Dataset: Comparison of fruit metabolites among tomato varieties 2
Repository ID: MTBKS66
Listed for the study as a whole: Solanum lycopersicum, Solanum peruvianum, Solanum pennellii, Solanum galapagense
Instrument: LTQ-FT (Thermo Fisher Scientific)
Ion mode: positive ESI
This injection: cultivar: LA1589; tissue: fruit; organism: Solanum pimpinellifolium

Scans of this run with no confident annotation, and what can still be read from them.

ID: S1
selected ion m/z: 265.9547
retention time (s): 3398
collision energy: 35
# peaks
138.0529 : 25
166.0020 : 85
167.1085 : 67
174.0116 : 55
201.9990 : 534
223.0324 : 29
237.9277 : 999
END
Reads as inorganic or metal-containing ion. A better scan would help confirm this. Estimated probability 0.78.

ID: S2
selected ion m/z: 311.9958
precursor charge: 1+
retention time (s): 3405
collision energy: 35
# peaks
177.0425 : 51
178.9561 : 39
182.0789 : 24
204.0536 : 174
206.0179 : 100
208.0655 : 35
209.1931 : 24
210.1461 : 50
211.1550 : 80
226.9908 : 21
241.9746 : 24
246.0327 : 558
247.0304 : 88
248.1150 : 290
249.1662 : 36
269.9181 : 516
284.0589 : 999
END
Reads as inorganic or metal-containing ion. A better scan would help confirm this. Estimated probability 0.78.

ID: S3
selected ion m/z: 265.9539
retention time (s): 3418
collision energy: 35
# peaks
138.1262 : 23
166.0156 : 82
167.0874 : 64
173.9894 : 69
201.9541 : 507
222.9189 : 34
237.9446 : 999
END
Reads as inorganic or metal-containing ion. A better scan would help confirm this. Estimated probability 0.78.
